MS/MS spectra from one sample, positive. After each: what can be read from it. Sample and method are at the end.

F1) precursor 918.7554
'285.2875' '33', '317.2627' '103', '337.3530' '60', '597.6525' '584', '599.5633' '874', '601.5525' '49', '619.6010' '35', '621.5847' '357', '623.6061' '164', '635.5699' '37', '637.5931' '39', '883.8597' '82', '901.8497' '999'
Best ion formula, uncertain: C59H100NO6+. RT = 26.3 min

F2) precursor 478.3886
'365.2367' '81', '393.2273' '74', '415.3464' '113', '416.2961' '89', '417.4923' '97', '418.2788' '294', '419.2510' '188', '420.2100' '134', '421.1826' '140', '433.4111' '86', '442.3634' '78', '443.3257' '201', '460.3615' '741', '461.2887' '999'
Best ion formula, uncertain: C29H52NO4+. This scan alone may not settle the call. RT = 26.1 min

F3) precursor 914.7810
'95.0854' '67' "C7H11+", '97.1010' '32', '109.1011' '43' "C8H13+", '121.1012' '57' "C9H13+", '135.1171' '58' "C10H15+", '149.1329' '30', '247.2423' '47' "C18H31+", '265.2528' '126' "C18H33O+", '339.2901' '38', '601.5212' '48' "C39H69O4+", '603.5352' '999' "C39H71O4+"
Best ion formula, uncertain: C57H104NO7+. RT = 26.8 min

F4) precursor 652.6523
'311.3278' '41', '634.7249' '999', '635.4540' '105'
Best ion formula, uncertain: C42H84NO3+. The selected precursor is its M+2 isotope peak. RT = 25.4 min

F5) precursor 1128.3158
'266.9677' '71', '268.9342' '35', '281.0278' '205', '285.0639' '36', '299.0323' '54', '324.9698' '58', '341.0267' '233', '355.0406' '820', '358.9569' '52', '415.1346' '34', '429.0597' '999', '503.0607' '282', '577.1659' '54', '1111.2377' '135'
Likely siloxane background ion. This scan alone may not settle the call. Estimated probability 0.93. RT = 25.5 min

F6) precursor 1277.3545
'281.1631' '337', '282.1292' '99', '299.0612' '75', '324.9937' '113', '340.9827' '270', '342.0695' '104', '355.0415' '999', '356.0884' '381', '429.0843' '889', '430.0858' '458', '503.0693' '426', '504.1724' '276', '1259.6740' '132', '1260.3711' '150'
Likely siloxane background ion. This scan alone may not settle the call. Estimated probability 0.93. RT = 26.2 min

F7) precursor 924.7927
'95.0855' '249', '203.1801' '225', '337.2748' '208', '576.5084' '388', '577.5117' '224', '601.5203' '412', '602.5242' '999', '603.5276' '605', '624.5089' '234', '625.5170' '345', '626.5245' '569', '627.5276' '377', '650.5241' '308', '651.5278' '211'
Composition C59H104NO6+; not identified further. The selected precursor is its M+2 isotope peak. RT = 27.2 min

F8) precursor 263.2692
'132.1385' '999' "C7H18NO+"
Best ion formula, uncertain: C14H35N2O2+. Estimated probability 0.74. RT = 26.5 min

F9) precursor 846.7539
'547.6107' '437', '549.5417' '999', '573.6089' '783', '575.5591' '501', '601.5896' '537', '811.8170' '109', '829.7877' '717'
Best ion formula, uncertain: C53H100NO6+. RT = 27.2 min

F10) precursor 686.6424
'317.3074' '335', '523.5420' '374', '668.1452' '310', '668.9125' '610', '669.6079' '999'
Likely inorganic or metal-containing ion. Estimated probability 0.65. RT = 25.7 min

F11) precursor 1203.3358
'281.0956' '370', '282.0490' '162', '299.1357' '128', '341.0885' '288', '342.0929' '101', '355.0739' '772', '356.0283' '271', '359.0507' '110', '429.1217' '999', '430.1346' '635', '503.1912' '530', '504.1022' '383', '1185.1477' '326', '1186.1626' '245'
Likely siloxane background ion. This scan alone may not settle the call. Estimated probability 0.93. RT = 26.0 min

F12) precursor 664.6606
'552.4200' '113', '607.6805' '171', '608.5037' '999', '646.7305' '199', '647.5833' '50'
Best ion formula, uncertain: C43H86NO3+. This scan alone may not settle the call. Much of the strong signal is not assigned to this ion. RT = 25.7 min

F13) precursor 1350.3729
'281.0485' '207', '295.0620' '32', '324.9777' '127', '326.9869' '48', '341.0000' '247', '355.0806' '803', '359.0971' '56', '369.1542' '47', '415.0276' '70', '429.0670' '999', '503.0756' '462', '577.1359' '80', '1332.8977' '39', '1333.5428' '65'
Likely siloxane background ion. This scan alone may not settle the call. Estimated probability 0.93. RT = 26.4 min

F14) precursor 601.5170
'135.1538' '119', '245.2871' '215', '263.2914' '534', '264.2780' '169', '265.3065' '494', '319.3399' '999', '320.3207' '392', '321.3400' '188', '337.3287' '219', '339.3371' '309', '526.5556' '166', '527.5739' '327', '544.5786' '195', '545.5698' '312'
Best ion formula, uncertain: C39H69O4+. This scan alone may not settle the call. RT = 27.3 min

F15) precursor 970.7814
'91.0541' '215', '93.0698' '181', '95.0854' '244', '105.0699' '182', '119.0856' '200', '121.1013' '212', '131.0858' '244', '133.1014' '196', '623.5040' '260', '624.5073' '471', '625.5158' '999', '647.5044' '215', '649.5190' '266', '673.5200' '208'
Best ion formula, uncertain: C63H102NO6+. The selected precursor is its M+2 isotope peak. Estimated probability 0.83. RT = 26.6 min

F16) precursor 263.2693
'104.9922' '50', '132.1385' '999' "C7H18NO+"
Best ion formula, uncertain: C14H35N2O2+. Estimated probability 0.74. RT = 25.6 min

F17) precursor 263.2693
'104.9924' '35', '132.1385' '999' "C7H18NO+"
Best ion formula, uncertain: C14H35N2O2+. Estimated probability 0.74. RT = 26.0 min

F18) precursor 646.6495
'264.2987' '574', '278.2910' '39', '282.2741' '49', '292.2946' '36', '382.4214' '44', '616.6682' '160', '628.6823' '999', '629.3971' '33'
Composition C43H84NO2+; not identified further. This scan alone may not settle the call. Much of the strong signal is not assigned to this ion. RT = 25.8 min

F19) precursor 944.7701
'269.2420' '43', '293.2646' '35', '311.3143' '52', '313.2985' '236', '597.6246' '46', '599.5407' '945' "C40H71O3+", '600.3817' '30', '601.5354' '61' "C43H69O+", '623.5298' '999' "C41H69NO3+•", '624.2750' '36', '625.4996' '52' "C44H65O2+", '671.5386' '211' "C46H71O3+", '909.8007' '39', '927.7818' '502'
Composition C61H102NO6+; not identified further. This scan alone may not settle the call. Estimated probability 0.91. RT = 26.8 min

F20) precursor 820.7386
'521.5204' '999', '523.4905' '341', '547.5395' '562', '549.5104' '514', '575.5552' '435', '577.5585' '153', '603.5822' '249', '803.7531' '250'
Composition C51H98NO6+; not identified further. This scan alone may not settle the call. RT = 27.2 min

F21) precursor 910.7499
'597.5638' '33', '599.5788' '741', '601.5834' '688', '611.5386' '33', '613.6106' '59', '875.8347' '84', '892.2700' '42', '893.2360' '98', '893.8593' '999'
Best ion formula, uncertain: C57H100NO7+. This scan alone may not settle the call. RT = 25.9 min

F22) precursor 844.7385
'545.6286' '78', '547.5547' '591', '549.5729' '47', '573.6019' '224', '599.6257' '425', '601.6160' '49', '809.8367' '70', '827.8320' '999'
Best ion formula, uncertain: C53H98NO6+. RT = 26.8 min

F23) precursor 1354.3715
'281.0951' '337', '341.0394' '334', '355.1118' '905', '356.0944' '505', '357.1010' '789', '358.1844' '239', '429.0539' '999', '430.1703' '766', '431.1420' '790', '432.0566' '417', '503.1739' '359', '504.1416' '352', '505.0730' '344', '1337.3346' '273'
Likely siloxane background ion. This scan alone may not settle the call. Estimated probability 0.93. RT = 26.5 min

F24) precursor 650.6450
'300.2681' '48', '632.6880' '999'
Composition C42H84NO3+; not identified further. This scan alone may not settle the call. Much of the strong signal is not assigned to this ion. RT = 25.4 min

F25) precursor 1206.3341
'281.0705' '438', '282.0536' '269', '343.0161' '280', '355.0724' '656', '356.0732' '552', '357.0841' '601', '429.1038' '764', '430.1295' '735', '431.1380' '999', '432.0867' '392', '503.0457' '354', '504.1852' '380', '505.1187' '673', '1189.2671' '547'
Likely siloxane background ion. This scan alone may not settle the call. Estimated probability 0.93. RT = 25.8 min

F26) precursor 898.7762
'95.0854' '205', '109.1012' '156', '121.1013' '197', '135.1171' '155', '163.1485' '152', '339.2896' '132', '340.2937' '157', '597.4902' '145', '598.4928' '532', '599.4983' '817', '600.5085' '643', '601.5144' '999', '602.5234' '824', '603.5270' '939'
Composition C57H102NO6+; not identified further. The selected precursor is its M+2 isotope peak. RT = 27.0 min

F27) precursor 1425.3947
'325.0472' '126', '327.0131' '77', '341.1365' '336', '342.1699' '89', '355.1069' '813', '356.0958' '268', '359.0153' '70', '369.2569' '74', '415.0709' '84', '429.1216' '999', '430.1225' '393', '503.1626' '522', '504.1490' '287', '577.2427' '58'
Likely siloxane background ion. This scan alone may not settle the call. Estimated probability 0.93. RT = 26.7 min

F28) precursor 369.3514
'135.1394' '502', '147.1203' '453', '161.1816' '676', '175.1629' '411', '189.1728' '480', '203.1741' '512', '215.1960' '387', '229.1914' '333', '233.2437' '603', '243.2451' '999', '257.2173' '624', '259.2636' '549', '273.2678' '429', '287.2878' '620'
Best ion formula, uncertain: C27H45+. This scan alone may not settle the call. Much of the strong signal is not assigned to this ion. RT = 25.4 min

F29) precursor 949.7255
'619.5507' '59', '621.5594' '561', '645.5944' '999' "C44H78NaO+", '646.5966' '50', '647.5836' '52', '667.5688' '81' "C44H75O4+", '669.6057' '772' "C41H81O6+", '670.5792' '47', '671.6254' '152', '931.9175' '85'
Best ion formula, uncertain: C61H98NaO6+. RT = 26.6 min

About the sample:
Organism or sample type: Homo sapiens
Mass spectrometer: LTQ Velos ETD
Sample: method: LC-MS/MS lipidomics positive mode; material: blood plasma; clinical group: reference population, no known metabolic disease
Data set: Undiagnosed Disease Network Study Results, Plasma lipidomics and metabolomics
